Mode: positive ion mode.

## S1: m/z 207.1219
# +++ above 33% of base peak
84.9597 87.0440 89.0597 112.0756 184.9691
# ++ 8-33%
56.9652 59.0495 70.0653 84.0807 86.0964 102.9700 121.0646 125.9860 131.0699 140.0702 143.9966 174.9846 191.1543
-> By mass alone: 131.0699 C6H11O3+, 112.0756 C6H10NO+, 89.0597 C4H9O2+, 87.0440 C4H7O2+, 86.0964 C5H12N+, 84.0807 C5H10N+, 70.0653 C4H8N+, 59.0495 C3H7O+. Observed at 2.0 min.

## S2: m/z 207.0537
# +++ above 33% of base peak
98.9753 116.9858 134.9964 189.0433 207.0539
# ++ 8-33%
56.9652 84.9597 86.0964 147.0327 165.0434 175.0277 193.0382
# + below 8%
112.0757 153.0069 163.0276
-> Likely calcium adduct ion: CaC6H15O5+. Estimated probability 0.89. Observed at 0.4 min.

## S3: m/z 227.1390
# +++ above 33% of base peak
165.1022 [C9H13N2O+ loss of C2H6O2]
# ++ 8-33%
86.0965 [C5H12N+ loss of C6H7NO3] 113.9636 131.9740 191.1176 [C11H15N2O+ loss of 2 H2O] 203.9381 209.1286 [C11H17N2O2+ loss of H2O] 227.1429
# + below 8%
56.9652 57.0702 [C4H9+ loss of C7H10N2O3] 69.0702 [C5H9+ loss of C6H10N2O3] 84.9597 90.9765 123.0916 [C7H11N2+ loss of C4H8O3] 137.1070 [C8H13N2+ loss of C3H6O3] 147.0913 [C9H11N2+ loss of C2H8O3] 163.1229 [C10H15N2+ loss of CH2O2 + H2O] 208.9437
-> Ion formula probably C11H19N2O3+. Estimated probability 0.78. Observed at 1.6 min.

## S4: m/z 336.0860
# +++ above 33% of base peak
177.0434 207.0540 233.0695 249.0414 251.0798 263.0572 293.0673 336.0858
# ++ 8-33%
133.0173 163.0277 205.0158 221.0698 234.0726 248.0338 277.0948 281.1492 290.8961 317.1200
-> Likely metal adduct ion. Estimated probability 0.56. Observed at 1.3 min.

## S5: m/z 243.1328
# +++ above 33% of base peak
84.0444 [C4H6NO+ loss of C7H13NO3] 86.0965 [C5H12N+ loss of C6H7NO4] 132.1018 [C6H14NO2+ loss of C5H5NO2] 197.1281 [C10H17N2O2+ loss of CH2O2]
# ++ 8-33%
70.0654 [C4H8N+ loss of C7H11NO4] 84.0808 [C5H10N+ loss of C6H9NO4] 84.9597 87.0441 [C4H7O2+ loss of C7H12N2O2] 98.9752 112.0368 116.9858 129.0657 [C5H9N2O2+ loss of C6H10O2] 134.9964 219.9845 221.0328 224.0897 225.1231 [C11H17N2O3+ loss of H2O] 243.1338 [C11H19N2O4+ (precursor)]
-> C11H19N2O4+; most likely C11H18N2O4 as [M+H]+. No structure assigned. A better scan would help confirm this. Estimated probability 0.78. Observed at 0.5 min.

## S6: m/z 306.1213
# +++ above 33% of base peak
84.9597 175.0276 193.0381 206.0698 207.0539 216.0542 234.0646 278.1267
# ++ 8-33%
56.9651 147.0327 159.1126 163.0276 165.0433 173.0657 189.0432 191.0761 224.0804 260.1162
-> Likely calcium adduct ion: CaC11H24NO6+. Estimated probability 0.57. Observed at 0.4 min.

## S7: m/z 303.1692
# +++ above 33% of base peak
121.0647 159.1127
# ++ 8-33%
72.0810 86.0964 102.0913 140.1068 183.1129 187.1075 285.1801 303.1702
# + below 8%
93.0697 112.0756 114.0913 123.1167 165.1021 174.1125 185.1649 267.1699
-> Ranked ion formulas (unconfirmed): C17H23N2O3+ 0.35. By mass alone: 174.1125 C8H16NO3+, 165.1021 C9H13N2O+, 159.1127 C7H15N2O2+, 140.1068 C8H14NO+, 123.1167 C9H15+, 121.0647 C8H9O+, 114.0913 C6H12NO+, 112.0756 C6H10NO+, 102.0913 C5H12NO+, 86.0964 C5H12N+, 72.0810 C4H10N+. Observed at 0.8 min.

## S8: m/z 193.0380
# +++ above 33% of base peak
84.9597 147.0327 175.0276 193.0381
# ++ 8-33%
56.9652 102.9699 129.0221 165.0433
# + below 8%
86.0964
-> Likely calcium adduct ion: CaC5H13O5+. Estimated probability 0.75. Observed at 0.4 min.

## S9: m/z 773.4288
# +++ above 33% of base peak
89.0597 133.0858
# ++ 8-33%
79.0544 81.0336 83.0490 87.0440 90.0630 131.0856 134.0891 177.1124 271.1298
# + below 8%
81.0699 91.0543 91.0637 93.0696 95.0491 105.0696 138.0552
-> By mass alone: 138.0552 C7H8NO2+, 131.0856 C10H11+, 95.0491 C6H7O+, 93.0696 C7H9+, 91.0543 C7H7+, 89.0597 C4H9O2+, 87.0440 C4H7O2+, 83.0490 C5H7O+, 81.0699 C6H9+, 81.0336 C5H5O+, 79.0544 C6H7+. Observed at 2.8 min.

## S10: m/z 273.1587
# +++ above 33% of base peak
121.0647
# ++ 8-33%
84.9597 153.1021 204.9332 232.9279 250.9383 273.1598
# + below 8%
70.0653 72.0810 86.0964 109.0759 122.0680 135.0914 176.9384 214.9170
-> By mass alone: 153.1021 C8H13N2O+, 121.0647 C8H9O+, 72.0810 C4H10N+. Observed at 1.1 min.

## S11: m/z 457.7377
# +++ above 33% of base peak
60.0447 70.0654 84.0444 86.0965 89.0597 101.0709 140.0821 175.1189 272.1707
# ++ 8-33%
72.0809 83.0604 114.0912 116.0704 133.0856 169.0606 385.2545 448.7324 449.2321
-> By mass alone: 169.0606 C7H9N2O3+, 140.0821 C6H10N3O+, 116.0704 C5H10NO2+, 114.0912 C6H12NO+, 101.0709 C4H9N2O+, 89.0597 C4H9O2+, 86.0965 C5H12N+, 84.0444 C4H6NO+, 83.0604 C4H7N2+, 72.0809 C4H10N+, 70.0654 C4H8N+, 60.0447 C2H6NO+. Observed at 2.2 min.

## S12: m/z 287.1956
# +++ above 33% of base peak
142.1225 [C8H16NO+ loss of C6H11NO3]
# ++ 8-33%
86.0600 [C4H8NO+] 116.0705 [C5H10NO2+ loss of C9H17NO2] 121.0646 [C8H9O+ loss of C6H18N2O3] 167.1176 [C9H15N2O+ loss of C5H12O3]
# + below 8%
70.0653 [C4H8N+] 100.0756 [C5H10NO+ loss of C9H17NO3] 143.1270
-> C14H27N2O4+; most likely C14H26N2O4 as [M+H]+. No structure assigned. A better scan would help confirm this. Estimated probability 0.74. Observed at 1.6 min.

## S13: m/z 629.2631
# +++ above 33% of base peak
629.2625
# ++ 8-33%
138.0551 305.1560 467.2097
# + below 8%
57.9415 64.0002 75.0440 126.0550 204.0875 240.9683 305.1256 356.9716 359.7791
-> Neutral losses: C6H10O5 to 467.2097. By mass alone: 138.0551 C7H8NO2+, 126.0550 C6H8NO2+, 75.0440 C3H7O2+. Observed at 1.0 min.

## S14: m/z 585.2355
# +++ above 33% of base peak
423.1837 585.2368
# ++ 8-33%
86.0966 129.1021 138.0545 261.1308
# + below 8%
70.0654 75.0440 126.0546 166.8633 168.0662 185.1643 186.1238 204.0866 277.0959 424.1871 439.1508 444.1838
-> Neutral losses: C6H10O5 to 423.1837, C12H20O10 to 261.1308. By mass alone: 138.0545 C7H8NO2+, 129.1021 C6H13N2O+, 126.0546 C6H8NO2+, 86.0966 C5H12N+, 75.0440 C3H7O2+. Observed at 0.6 min.

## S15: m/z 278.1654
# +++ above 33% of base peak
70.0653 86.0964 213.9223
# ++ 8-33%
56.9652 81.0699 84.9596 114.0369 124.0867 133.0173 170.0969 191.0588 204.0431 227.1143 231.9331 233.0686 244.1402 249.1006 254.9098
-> By mass alone: 170.0969 C12H12N+, 86.0964 C5H12N+, 81.0699 C6H9+, 70.0653 C4H8N+. Observed at 2.0 min.

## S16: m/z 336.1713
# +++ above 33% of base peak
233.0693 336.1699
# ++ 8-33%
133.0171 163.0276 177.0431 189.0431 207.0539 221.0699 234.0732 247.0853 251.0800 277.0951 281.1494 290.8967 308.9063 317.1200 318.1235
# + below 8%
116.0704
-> By mass alone: 116.0704 C5H10NO2+. Observed at 1.1 min.

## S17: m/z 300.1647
# +++ above 33% of base peak
87.0441 [C4H7O2+] 89.0597 [C4H9O2+] 103.0389 [C4H7O3+ loss of C7H19NO5] 133.0858
# ++ 8-33%
59.0496 [C3H7O+] 70.0654 [C4H8N+] 86.0964 [C5H12N+] 103.0755 [C5H11O2+ loss of C6H15NO6] 116.0705 [C5H10NO2+ loss of C6H16O6] 131.0705 [C6H11O3+ loss of C5H15NO5] 147.0914 163.0966 [C7H15O4+ loss of C4H11NO4] 177.1137 248.9399 283.1748
# + below 8%
149.1068 204.9333 230.9297
-> Ion formula probably C11H26NO8+. Estimated probability 0.57. Observed at 1.1 min.

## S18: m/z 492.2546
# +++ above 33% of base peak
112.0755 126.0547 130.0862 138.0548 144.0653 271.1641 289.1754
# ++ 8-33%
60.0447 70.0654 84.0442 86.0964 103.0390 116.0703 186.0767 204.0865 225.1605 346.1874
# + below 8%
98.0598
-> Ranked ion formulas (unconfirmed): C21H38N3O10+ 0.49. Neutral losses: C8H13NO5 to 289.1754. By mass alone: 144.0653 C6H10NO3+, 138.0548 C7H8NO2+, 130.0862 C6H12NO2+, 126.0547 C6H8NO2+, 116.0703 C5H10NO2+, 112.0755 C6H10NO+, 103.0390 C4H7O3+, 98.0598 C5H8NO+, 86.0964 C5H12N+, 84.0442 C4H6NO+, 70.0654 C4H8N+, 60.0447 C2H6NO+. Observed at 2.0 min.

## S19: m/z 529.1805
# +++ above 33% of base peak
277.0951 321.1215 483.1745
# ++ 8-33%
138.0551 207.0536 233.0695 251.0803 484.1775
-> Neutral losses: CH2O2 to 483.1745. By mass alone: 138.0551 C7H8NO2+. Observed at 1.0 min.

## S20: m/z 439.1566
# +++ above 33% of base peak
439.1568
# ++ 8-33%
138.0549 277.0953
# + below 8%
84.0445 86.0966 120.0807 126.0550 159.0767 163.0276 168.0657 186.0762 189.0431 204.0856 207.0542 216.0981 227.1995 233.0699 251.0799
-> By mass alone: 168.0657 C8H10NO3+, 159.0767 C6H11N2O3+, 138.0549 C7H8NO2+, 126.0550 C6H8NO2+, 120.0807 C8H10N+, 86.0966 C5H12N+, 84.0445 C4H6NO+. Observed at 0.6 min.

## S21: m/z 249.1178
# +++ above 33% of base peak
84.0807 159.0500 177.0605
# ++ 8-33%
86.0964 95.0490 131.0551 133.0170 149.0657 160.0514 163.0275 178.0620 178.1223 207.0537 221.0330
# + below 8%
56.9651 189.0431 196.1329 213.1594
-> By mass alone: 84.0807 C5H10N+. Observed at 0.4 min.

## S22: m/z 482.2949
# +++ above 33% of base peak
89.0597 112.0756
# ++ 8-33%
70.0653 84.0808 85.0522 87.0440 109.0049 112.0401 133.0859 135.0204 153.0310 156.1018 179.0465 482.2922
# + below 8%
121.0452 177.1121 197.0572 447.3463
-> By mass alone: 156.1018 C8H14NO2+, 112.0756 C6H10NO+, 89.0597 C4H9O2+, 87.0440 C4H7O2+, 84.0808 C5H10N+, 70.0653 C4H8N+. Observed at 3.1 min.

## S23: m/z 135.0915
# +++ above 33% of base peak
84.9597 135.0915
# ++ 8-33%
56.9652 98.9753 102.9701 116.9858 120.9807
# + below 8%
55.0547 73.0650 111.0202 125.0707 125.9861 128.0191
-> Composition C8H11N2+; not identified further. A better scan would help confirm this. Much of the strong signal is not assigned to this ion. Observed at 1.1 min.

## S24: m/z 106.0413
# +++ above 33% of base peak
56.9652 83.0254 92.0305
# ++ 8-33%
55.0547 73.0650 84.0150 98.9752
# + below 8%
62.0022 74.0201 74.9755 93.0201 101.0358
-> By mass alone: 55.0547 C4H7+. Observed at 1.0 min.

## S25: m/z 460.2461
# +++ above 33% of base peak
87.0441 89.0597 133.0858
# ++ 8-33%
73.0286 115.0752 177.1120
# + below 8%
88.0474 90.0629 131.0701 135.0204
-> By mass alone: 131.0701 C6H11O3+, 115.0752 C6H11O2+, 89.0597 C4H9O2+, 87.0441 C4H7O2+, 73.0286 C3H5O2+. Observed at 3.0 min.

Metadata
Sample origin: Homo sapiens
Acquired on: Q Exactive
Study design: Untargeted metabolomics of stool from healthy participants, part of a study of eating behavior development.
Method: C18 RP-UHPLC, Q Exactive, positive mode
Clinical group: healthy
Material: stool
Extract: ethanol-water (9:1)
Study: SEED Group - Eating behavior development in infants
